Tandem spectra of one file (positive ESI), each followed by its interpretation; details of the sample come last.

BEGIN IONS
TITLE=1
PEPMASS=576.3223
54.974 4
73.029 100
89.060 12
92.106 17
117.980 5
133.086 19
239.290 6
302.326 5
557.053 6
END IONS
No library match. No formula scored well. Small ions: 133.086 C6H13O3+, 89.060 C4H9O2+, 73.029 C3H5O2+. tR 19.8 min.

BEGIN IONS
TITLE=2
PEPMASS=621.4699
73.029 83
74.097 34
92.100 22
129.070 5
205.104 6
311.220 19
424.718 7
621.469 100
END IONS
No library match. No formula scored well. Small ions: 129.070 C10H9+, 74.097 C4H12N+, 73.029 C3H5O2+. tR 20.3 min.

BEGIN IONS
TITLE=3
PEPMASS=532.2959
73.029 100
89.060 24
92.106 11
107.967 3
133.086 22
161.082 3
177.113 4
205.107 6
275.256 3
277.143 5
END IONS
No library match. No formula scored well. Small ions: 89.060 C4H9O2+, 73.029 C3H5O2+. tR 19.9 min.

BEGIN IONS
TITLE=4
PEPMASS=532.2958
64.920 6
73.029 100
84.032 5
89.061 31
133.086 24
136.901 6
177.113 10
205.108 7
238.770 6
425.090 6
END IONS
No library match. No formula scored well. Small ions: 133.086 C6H13O3+, 89.061 C4H9O2+, 73.029 C3H5O2+. tR 20.1 min.

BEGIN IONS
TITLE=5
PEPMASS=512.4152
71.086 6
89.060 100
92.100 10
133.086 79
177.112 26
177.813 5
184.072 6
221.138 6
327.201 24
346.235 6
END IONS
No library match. No formula scored well. Small ions: 133.086 C6H13O3+, 89.060 C4H9O2+, 71.086 C5H11+. tR 19.6 min.

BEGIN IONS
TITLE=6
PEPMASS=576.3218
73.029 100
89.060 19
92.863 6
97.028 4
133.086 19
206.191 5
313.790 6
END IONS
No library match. No formula scored well. Small ions: 133.086 C6H13O3+, 89.060 C4H9O2+, 73.029 C3H5O2+. tR 20.4 min.

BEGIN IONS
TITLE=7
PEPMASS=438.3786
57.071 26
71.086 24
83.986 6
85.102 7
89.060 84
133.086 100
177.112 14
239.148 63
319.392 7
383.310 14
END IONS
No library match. No formula scored well. Small ions: 133.086 C6H13O3+, 89.060 C4H9O2+, 85.102 C6H13+, 71.086 C5H11+. tR 19.6 min.

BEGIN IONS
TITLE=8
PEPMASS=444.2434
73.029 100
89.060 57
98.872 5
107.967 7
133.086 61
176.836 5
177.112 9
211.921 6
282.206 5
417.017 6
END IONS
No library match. No formula scored well. Small ions: 133.086 C6H13O3+, 89.060 C4H9O2+, 73.029 C3H5O2+. tR 19.6 min.

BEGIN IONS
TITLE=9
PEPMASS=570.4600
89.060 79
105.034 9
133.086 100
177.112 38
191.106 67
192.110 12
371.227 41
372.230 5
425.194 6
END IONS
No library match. No formula scored well. Small ions: 133.086 C6H13O3+, 89.060 C4H9O2+. tR 20.3 min.

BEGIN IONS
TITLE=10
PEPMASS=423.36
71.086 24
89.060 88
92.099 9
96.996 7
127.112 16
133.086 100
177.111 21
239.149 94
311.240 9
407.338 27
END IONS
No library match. No formula scored well. Small ions: 133.086 C6H13O3+, 127.112 C8H15O+, 89.060 C4H9O2+, 71.086 C5H11+. tR 19.6 min.

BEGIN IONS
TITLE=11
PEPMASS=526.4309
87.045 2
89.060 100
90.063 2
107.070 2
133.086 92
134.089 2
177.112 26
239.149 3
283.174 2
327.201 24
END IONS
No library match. No formula scored well. Small ions: 133.086 C6H13O3+, 89.060 C4H9O2+. tR 20.1 min.

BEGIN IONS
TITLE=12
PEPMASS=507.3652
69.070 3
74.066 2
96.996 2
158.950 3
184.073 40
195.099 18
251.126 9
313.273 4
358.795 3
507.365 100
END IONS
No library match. No formula scored well. Small ions: 69.070 C5H9+. tR 20.4 min.

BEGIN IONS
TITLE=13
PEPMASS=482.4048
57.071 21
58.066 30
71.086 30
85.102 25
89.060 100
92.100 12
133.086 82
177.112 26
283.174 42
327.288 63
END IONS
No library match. No formula scored well. Small ions: 133.086 C6H13O3+, 89.060 C4H9O2+, 85.102 C6H13+, 71.086 C5H11+, 58.066 C3H8N+. tR 19.8 min.

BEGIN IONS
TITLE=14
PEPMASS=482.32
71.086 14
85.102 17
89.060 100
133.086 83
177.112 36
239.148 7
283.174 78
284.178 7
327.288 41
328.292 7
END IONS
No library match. No formula scored well. Small ions: 89.060 C4H9O2+, 85.102 C6H13+, 71.086 C5H11+. tR 20.1 min.

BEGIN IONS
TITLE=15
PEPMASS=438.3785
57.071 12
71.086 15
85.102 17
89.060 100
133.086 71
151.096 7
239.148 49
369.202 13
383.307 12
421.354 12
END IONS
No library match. No formula scored well. Small ions: 133.086 C6H13O3+, 89.060 C4H9O2+, 85.102 C6H13+, 71.086 C5H11+, 57.071 C4H9+. tR 20.0 min.

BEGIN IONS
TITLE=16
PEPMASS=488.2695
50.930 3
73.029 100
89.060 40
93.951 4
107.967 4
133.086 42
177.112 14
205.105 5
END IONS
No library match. No formula scored well. Small ions: 133.086 C6H13O3+, 89.060 C4H9O2+, 73.029 C3H5O2+. tR 20.2 min.

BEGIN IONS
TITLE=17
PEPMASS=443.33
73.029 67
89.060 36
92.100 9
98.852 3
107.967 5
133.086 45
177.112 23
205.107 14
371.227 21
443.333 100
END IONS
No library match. No formula scored well. Small ions: 133.086 C6H13O3+, 89.060 C4H9O2+, 73.029 C3H5O2+. tR 19.9 min.

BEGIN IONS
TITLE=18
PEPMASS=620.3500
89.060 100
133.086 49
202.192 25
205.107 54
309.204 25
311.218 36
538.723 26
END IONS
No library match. No formula scored well. Small ions: 133.086 C6H13O3+, 89.060 C4H9O2+. tR 20.3 min.

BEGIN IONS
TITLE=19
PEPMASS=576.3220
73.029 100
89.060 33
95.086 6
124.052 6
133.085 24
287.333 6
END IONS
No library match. No formula scored well. Small ions: 95.086 C7H11+, 89.060 C4H9O2+, 73.029 C3H5O2+. tR 20.0 min.

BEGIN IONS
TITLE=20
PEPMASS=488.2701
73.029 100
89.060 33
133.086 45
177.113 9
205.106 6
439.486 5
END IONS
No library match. No formula scored well. Small ions: 133.086 C6H13O3+, 89.060 C4H9O2+, 73.029 C3H5O2+. tR 20.0 min.

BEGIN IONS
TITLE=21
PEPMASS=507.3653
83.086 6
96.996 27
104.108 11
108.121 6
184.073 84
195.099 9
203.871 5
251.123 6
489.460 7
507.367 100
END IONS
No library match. No formula scored well. Small ions: 104.108 C5H14NO+, 83.086 C6H11+. tR 20.0 min.

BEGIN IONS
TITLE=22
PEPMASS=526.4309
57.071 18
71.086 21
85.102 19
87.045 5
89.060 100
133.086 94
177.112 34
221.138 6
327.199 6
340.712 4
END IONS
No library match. No formula scored well. Small ions: 89.060 C4H9O2+, 85.102 C6H13+, 71.086 C5H11+. tR 19.8 min.

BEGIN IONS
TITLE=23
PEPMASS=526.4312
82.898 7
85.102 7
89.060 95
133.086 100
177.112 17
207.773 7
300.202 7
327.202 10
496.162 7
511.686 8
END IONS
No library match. No formula scored well. Small ions: 133.086 C6H13O3+, 89.060 C4H9O2+, 85.102 C6H13+. tR 20.0 min.

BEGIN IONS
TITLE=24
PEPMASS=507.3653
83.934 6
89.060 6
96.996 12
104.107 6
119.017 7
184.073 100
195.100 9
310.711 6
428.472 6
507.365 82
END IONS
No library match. No formula scored well. Small ions: 104.107 C5H14NO+, 89.060 C4H9O2+. tR 19.8 min.

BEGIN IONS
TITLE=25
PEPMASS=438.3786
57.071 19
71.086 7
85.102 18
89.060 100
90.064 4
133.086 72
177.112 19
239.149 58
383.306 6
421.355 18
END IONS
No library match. No formula scored well. Small ions: 89.060 C4H9O2+, 85.102 C6H13+, 71.086 C5H11+. tR 19.8 min.

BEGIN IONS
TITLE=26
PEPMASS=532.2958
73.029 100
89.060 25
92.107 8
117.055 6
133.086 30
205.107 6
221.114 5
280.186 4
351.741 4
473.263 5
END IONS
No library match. No formula scored well. Small ions: 133.086 C6H13O3+, 117.055 C5H9O3+, 89.060 C4H9O2+, 73.029 C3H5O2+. tR 20.3 min.

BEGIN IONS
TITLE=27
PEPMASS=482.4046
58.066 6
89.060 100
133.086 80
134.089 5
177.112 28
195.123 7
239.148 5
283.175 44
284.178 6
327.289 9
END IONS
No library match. No formula scored well. Small ions: 133.086 C6H13O3+, 89.060 C4H9O2+. tR 20.2 min.

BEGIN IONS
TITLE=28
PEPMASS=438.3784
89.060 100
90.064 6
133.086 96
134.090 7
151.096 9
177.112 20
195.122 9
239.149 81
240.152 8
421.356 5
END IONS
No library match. No formula scored well. Small ions: 133.086 C6H13O3+, 89.060 C4H9O2+. tR 20.4 min.

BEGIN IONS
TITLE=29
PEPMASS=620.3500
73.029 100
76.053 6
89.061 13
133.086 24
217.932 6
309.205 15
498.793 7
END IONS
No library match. No formula scored well. Small ions: 89.061 C4H9O2+, 73.029 C3H5O2+. tR 19.7 min.

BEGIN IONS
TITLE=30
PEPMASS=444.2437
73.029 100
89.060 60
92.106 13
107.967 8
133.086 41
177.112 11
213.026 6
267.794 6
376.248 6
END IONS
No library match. No formula scored well. Small ions: 133.086 C6H13O3+, 89.060 C4H9O2+, 73.029 C3H5O2+. tR 20.0 min.

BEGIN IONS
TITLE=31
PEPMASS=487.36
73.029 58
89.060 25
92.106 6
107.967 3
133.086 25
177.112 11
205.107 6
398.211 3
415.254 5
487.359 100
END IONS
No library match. No formula scored well. Small ions: 89.060 C4H9O2+, 73.029 C3H5O2+. tR 20.2 min.

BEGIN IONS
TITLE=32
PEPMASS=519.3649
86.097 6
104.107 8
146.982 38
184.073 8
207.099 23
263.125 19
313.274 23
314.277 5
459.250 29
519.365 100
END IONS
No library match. No formula scored well. Small ions: 104.107 C5H14NO+, 86.097 C5H12N+. tR 20.3 min.

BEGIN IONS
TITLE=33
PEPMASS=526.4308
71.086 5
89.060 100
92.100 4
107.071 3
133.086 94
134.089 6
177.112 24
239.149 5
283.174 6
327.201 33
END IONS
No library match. No formula scored well. Small ions: 133.086 C6H13O3+, 89.060 C4H9O2+. tR 20.3 min.

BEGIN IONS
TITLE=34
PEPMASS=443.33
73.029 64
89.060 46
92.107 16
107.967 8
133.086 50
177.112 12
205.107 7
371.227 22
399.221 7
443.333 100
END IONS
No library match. No formula scored well. Small ions: 133.086 C6H13O3+, 89.060 C4H9O2+, 73.029 C3H5O2+. tR 20.1 min.

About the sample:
Organism: Theonella swinhoei
Acquired on: Q Exactive
Preparation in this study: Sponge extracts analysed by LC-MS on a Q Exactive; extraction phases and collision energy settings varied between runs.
Material: sponge tissue
Dataset: Theonella swinhoei (white chemotype)
